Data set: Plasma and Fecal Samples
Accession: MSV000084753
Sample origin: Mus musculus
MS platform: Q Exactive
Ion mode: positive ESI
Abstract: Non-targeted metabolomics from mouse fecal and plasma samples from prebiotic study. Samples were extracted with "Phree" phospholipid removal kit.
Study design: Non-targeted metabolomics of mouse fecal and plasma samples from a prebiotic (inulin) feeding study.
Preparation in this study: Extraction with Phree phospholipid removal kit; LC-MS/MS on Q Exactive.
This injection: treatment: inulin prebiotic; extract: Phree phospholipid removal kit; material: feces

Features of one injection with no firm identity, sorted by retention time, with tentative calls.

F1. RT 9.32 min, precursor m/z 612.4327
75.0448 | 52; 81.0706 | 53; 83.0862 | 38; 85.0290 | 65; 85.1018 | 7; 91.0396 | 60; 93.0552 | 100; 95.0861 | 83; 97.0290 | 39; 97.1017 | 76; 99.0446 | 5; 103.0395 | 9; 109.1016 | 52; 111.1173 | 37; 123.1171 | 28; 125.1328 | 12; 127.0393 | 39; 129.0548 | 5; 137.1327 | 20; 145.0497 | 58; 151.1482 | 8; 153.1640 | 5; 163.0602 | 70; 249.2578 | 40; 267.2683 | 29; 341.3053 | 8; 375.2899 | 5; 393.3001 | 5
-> C30H62NO11+; most likely C30H58O11 as [M+NH4]+. No structure assigned.
Assigned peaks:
  75.0448 = C3H7O2+
  81.0706 = C6H9+
  83.0862 = C6H11+
  85.0290 = C4H5O2+
  85.1018 = C6H13+
  91.0396 = C3H7O3+
  93.0552 = C3H9O3+
  95.0861 = C7H11+
  97.0290 = C5H5O2+
  97.1017 = C7H13+
  99.0446 = C5H7O2+
  103.0395 = C4H7O3+
  109.1016 = C8H13+
  111.1173 = C8H15+
  123.1171 = C9H15+
  125.1328 = C9H17+
  127.0393 = C6H7O3+
  129.0548 = C6H9O3+
  137.1327 = C10H17+
  145.0497 = C6H9O4+
  151.1482 = C11H19+
  153.1640 = C11H21+
  163.0602 = C6H11O5+
  249.2578 = C18H33+
  267.2683 = C18H35O+
  341.3053 = C21H41O3+

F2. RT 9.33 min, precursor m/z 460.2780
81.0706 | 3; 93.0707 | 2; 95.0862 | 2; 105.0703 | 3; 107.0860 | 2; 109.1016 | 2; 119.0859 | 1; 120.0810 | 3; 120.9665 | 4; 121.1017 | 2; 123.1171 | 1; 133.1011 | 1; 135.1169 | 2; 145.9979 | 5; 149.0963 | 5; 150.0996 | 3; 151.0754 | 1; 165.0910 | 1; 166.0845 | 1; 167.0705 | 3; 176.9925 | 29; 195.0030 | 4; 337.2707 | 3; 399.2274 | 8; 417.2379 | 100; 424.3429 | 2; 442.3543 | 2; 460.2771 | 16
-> Tentatively the lipid LPE O-16:1 (C21H44NO6P, [M+Na]+).
Assigned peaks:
  145.9979 = C2H6NNaO3P+
  149.0963 = C10H13O+
  176.9925 = C3H7NaO5P+
  195.0030 = C3H9NaO6P+
  399.2274 = C19H37NaO5P+
  417.2379 = C19H39NaO6P+
  460.2771 = C21H44NNaO6P+ precursor

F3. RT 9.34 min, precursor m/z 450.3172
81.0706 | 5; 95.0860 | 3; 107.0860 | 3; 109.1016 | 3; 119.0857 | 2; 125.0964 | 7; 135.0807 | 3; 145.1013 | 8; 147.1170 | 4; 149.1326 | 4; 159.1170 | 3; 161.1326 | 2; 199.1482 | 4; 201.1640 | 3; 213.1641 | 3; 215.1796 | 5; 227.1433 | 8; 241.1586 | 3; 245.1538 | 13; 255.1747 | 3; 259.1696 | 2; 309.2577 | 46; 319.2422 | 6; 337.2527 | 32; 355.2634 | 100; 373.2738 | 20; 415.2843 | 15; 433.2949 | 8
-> Low-mass fragments fit 145.1013 C11H13+, 125.0964 C8H13O+.

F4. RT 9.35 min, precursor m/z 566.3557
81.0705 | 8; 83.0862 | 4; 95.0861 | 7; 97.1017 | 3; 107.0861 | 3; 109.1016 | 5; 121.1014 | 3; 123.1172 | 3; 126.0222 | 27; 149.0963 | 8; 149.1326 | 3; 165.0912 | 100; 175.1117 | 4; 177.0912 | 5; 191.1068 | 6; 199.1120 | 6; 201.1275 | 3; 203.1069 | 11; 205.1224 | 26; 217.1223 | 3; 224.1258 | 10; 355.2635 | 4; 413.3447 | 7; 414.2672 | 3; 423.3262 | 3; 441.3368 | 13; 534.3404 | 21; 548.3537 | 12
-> Low-mass fragments fit 109.1016 C8H13+, 95.0861 C7H11+, 81.0705 C6H9+.

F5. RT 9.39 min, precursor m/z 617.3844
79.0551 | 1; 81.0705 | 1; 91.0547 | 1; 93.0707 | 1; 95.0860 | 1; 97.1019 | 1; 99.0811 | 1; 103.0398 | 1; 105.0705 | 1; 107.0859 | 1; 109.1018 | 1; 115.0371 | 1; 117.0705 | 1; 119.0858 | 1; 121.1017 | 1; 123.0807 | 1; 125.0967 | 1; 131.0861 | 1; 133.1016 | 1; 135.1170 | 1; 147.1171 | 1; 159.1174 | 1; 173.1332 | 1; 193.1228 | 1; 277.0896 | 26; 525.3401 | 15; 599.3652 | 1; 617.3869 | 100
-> C30H58NaO11+; most likely C30H58O11 as [M+Na]+. No structure assigned.
Assigned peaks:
  81.0705 = C6H9+
  95.0860 = C7H11+
  97.1019 = C7H13+
  115.0371 = C3H8NaO3+
  125.0967 = C8H13O+
  277.0896 = C9H18NaO8+
  525.3401 = C27H50NaO8+
  617.3869 = C30H58NaO11+ precursor

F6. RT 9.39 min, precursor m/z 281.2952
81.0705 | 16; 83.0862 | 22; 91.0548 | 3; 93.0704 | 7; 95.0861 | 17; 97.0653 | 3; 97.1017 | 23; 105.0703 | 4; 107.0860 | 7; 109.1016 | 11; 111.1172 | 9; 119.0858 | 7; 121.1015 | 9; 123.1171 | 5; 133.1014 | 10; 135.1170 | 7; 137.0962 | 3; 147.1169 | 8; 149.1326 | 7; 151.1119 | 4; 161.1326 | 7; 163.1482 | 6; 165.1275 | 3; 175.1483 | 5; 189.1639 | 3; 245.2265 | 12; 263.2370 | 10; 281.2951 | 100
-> Low-mass fragments fit 123.1171 C9H15+, 111.1172 C8H15+, 109.1016 C8H13+, 97.1017 C7H13+, 95.0861 C7H11+, 83.0862 C6H11+, 81.0705 C6H9+. Tentative formulas, best first: C18H37N2+ (score 0.34, explains 78%).

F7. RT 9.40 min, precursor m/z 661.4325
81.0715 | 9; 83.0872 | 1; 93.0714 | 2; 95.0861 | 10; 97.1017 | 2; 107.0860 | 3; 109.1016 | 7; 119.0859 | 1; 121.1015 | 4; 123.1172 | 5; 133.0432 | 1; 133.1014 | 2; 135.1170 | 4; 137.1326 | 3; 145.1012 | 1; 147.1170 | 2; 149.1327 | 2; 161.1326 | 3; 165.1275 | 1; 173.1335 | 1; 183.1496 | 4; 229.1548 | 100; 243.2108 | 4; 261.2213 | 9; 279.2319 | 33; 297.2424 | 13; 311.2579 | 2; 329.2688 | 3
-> Low-mass fragments fit 109.1016 C8H13+, 95.0861 C7H11+.

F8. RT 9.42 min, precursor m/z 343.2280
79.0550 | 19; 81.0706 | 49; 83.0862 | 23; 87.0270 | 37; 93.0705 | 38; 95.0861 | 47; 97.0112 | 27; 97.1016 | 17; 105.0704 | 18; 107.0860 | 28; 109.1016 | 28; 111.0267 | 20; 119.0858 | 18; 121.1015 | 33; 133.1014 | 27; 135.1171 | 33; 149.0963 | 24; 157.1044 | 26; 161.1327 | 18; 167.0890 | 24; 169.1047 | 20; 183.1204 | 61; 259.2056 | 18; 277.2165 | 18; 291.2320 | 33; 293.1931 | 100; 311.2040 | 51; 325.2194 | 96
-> Low-mass fragments fit 161.1327 C12H17+, 149.0963 C10H13O+, 135.1171 C10H15+, 133.1014 C10H13+, 121.1015 C9H13+, 119.0858 C9H11+, 109.1016 C8H13+, 107.0860 C8H11+, 105.0704 C8H9+, 97.1016 C7H13+, 95.0861 C7H11+, 93.0705 C7H9+, 83.0862 C6H11+, 81.0706 C6H9+, 79.0550 C6H7+.
